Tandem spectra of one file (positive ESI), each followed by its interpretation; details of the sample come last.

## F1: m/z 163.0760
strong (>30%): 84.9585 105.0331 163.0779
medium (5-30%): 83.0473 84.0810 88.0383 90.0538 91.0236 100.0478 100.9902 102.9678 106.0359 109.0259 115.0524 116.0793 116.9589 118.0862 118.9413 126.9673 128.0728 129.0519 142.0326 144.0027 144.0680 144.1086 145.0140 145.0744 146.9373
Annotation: By mass alone: 84.0810 C5H10N+. Commonly read as 84.0810 (lysine or pipecolate immonium), though other structures fit. Retention time: 39 s.

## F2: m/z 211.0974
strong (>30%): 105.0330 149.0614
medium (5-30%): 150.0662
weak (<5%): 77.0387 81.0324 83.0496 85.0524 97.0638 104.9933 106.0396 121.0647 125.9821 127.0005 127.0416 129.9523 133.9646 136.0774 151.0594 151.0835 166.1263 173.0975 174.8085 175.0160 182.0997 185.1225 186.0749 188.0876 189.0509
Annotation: Composition C11H15O4+; not identified further. A better scan would help confirm this. Retention time: 39 s.

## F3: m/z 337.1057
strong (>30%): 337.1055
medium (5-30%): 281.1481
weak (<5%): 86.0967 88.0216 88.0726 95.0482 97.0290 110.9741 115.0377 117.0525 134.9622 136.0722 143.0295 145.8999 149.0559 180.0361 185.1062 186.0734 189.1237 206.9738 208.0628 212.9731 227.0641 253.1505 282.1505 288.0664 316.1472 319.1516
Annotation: Mass differences fit C5H7NO3 to 208.0628. By mass alone: 97.0290 C5H5O2+, 86.0967 C5H12N+. Commonly read as 86.0967 (leucine or isoleucine immonium), though other structures fit. Retention time: 40 s.

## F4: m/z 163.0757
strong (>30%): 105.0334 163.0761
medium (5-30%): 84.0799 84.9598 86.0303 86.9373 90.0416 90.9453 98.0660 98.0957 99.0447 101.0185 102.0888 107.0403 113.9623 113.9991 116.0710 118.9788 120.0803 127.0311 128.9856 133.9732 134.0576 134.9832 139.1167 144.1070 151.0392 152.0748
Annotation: No confident match or formula. Retention time: 40 s.

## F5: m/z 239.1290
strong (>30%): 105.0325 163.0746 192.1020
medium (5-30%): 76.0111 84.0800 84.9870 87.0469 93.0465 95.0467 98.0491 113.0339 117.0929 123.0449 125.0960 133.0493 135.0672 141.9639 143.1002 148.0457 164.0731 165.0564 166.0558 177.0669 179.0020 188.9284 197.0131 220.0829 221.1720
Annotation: Tentative composition C13H19O4+. A better scan would help confirm this. Retention time: 40 s.

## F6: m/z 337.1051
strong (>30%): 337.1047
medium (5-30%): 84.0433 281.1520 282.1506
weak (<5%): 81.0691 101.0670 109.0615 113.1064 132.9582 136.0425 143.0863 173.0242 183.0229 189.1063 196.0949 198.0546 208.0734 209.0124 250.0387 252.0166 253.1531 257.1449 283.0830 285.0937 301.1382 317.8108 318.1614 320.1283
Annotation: Composition C18H18NaO5+; not identified further. Another ion of the same compound would help confirm this. Retention time: 40 s.

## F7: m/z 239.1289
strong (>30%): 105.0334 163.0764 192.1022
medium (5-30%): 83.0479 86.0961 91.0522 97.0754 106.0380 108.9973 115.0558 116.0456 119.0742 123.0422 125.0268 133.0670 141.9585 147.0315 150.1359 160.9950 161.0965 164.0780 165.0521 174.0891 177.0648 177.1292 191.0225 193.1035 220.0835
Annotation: By mass alone: 86.0961 C5H12N+. Retention time: 41 s.

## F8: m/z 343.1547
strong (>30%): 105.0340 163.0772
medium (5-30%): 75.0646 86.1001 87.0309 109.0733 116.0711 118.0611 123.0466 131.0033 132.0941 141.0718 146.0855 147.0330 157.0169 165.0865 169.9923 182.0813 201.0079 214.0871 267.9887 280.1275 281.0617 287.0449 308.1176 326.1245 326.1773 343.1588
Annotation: Composition C20H23O5+; not identified further. Retention time: 41 s.

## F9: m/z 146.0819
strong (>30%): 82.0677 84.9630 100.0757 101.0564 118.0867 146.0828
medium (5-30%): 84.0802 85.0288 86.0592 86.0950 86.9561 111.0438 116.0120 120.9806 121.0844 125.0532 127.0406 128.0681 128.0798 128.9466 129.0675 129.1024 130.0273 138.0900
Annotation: Tentative composition C6H12NO3+. Retention time: 42 s.

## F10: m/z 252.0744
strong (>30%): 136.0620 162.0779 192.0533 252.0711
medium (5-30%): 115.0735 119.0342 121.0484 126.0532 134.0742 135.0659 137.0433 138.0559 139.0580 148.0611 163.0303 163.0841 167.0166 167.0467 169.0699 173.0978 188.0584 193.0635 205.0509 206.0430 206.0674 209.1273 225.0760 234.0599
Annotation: Mass differences fit C2H4O2 to 192.0533, CH2O2 + H2O to 188.0584. Candidate ion formulas, none certain: C9H10N5O4+ 0.73. The first would be C9H9N5O4 as [M+H]+. Assuming C9H10N5O4+: fragment formulas: 206.0674 C8H8N5O2+, 162.0779 C7H8N5+, 138.0559 C7H8NO2+, 136.0620 C5H6N5+, 135.0659 C6H7N4+, 119.0342 C4H7O4+. Retention time: 43 s.

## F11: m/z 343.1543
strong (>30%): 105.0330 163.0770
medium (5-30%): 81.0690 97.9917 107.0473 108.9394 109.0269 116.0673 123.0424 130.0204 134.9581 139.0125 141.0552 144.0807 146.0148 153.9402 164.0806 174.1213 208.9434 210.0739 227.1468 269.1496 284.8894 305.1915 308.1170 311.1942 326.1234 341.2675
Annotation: Likely Di(propylene glycol) dibenzoate, CC(COCC(C)OC(=O)c1ccccc1)OC(=O)c1ccccc1 or a close isomer (C20H22O5, [M+H]+). Retention time: 43 s.

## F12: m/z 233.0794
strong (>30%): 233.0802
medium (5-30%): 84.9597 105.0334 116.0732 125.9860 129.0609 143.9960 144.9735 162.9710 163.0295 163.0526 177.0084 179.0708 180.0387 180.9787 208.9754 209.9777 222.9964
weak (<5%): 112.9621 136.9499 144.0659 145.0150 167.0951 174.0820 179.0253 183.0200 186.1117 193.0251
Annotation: Composition C11H14NaO4+; not identified further. Another ion of the same compound would help confirm this. Retention time: 44 s.

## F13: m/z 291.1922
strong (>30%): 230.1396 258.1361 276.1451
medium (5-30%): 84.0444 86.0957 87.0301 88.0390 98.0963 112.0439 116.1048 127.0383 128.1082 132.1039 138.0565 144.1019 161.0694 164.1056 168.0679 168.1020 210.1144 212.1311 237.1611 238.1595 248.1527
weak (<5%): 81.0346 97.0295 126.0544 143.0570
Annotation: Mass differences fit 3 H2O to 237.1611. By mass alone: 98.0963 C6H12N+, 88.0390 C3H6NO2+, 84.0444 C4H6NO+. Retention time: 44 s.

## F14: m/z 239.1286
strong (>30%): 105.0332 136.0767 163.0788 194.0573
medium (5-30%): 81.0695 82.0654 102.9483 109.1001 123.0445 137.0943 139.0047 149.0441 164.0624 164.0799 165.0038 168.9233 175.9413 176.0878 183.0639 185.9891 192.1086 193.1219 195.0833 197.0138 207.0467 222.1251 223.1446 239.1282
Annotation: Tentative composition C13H19O4+. Much of the strong signal is not assigned to this ion. Retention time: 44 s.

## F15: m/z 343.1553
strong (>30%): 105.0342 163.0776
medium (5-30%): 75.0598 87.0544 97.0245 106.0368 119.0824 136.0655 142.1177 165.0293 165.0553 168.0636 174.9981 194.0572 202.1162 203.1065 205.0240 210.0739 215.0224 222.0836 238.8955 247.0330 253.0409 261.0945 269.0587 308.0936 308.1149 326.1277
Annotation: Tentative composition C20H23O5+. Much of the strong signal is not assigned to this ion. Retention time: 44 s.

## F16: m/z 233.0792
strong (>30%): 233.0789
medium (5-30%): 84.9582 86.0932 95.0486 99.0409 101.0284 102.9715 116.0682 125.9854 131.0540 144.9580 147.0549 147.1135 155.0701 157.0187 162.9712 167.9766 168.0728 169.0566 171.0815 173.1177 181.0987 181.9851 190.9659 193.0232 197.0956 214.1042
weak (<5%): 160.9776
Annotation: Tentative composition C11H14NaO4+. Another ion of the same compound would help confirm this. Retention time: 45 s.

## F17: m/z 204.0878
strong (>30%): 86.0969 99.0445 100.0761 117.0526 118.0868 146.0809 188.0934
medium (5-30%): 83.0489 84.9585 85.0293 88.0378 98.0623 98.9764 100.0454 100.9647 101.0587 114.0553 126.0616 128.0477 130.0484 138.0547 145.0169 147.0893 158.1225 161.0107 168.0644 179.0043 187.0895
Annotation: Tentative composition C8H14NO5+. A better scan would help confirm this. Retention time: 46 s.
Fragment ions: m/z 146.0809 C6H12NO3+ loss of C2H2O2; m/z 138.0547 C7H8NO2+ loss of CH6O3; m/z 118.0868 C5H12NO2+ loss of C3H2O3; m/z 114.0553 C5H8NO2+ loss of C3H6O3; m/z 100.0761 C5H10NO+; m/z 99.0445 C5H7O2+; m/z 86.0969 C5H12N+; m/z 85.0293 C4H5O2+; m/z 83.0489 C5H7O+

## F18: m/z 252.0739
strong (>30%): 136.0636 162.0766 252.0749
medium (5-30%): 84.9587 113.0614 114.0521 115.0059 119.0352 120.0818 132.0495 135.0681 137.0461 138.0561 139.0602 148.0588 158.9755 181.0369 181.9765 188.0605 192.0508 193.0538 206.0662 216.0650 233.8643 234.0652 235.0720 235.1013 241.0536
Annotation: By mass alone: 137.0461 C5H5N4O+. Retention time: 46 s.

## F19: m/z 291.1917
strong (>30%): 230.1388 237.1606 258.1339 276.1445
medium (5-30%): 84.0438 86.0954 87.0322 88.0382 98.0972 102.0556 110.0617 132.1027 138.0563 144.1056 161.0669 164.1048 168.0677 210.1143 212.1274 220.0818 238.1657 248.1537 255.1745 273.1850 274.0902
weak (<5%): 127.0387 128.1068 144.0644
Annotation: Mass differences fit 3 H2O to 237.1606. By mass alone: 132.1027 C6H14NO2+, 102.0556 C4H8NO2+, 98.0972 C6H12N+. Retention time: 46 s.

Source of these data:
Sample origin: Homo sapiens
Instrument: maXis
Preparation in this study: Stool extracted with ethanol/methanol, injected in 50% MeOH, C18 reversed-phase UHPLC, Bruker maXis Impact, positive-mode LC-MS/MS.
Recent antibiotic use: <1 month
Material: stool
Clinical group: rotavirus vaccine non-responder
Extract: ethanol extraction
Project: CMI - UVA Fecal Metabolomics 10.11.2018
MassIVE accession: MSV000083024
